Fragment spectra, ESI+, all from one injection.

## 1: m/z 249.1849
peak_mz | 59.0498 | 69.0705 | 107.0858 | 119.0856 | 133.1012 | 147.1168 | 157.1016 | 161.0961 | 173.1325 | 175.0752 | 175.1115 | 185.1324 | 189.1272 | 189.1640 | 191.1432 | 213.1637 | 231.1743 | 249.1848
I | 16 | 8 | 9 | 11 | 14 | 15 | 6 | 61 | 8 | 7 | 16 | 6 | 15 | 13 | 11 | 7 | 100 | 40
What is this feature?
Mass differences fit H2O to 231.1743, C2H4O2 to 189.1640. Main product ions: 231.1743 C16H23O+, 175.1115 C12H15O+, 161.0961 C11H13O+, 59.0498 C3H7O+. Ion C16H25O2+, likely [M+H]+ of C16H24O2; structure open. Confidence 0.82. Retention time: 8.4 min.

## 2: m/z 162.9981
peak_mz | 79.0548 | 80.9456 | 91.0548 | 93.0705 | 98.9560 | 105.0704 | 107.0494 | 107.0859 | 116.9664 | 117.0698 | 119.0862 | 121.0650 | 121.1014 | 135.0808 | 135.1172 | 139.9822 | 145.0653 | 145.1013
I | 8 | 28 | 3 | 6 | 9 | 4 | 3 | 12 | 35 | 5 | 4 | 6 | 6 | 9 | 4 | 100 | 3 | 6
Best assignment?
Likely inorganic or metal-containing ion. This scan alone may not settle the call. Confidence 0.78. Retention time: 8.4 min.

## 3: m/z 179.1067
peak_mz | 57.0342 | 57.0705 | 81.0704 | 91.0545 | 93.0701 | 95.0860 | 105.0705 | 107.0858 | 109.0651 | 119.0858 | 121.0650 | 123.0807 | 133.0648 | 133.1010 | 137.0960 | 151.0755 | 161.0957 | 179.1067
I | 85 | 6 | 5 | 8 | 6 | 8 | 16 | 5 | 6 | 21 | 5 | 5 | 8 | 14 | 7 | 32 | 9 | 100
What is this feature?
Mass differences fit H2O to 161.0957, C2H4 to 151.0755, CH2O2 to 133.1010, C2H4O2 to 119.0858. Ion C11H15O2+, likely [M+H]+ of C11H14O2; structure open. This scan alone may not settle the call. Confidence 0.79. Retention time: 8.4 min.
Possible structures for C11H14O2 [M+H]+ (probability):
  14% 1-phenylethyl propionate, CCC(=O)OC(C)c1ccccc1
  4% 2-bicyclo[2.2.1]hepta-2,5-dienylmethyl propanoate, CCC(=O)OCC1=CC2C=CC1C2
  82% none of these

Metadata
Source given for the study: environmental samples
Mass spectrometer: Q Exactive HF
Preparation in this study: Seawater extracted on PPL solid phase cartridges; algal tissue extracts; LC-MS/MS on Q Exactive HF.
Water position: Mid_water
Setting: kelp forest site 2
Extract: PPL solid phase extraction
Material: seawater dissolved organic matter
Data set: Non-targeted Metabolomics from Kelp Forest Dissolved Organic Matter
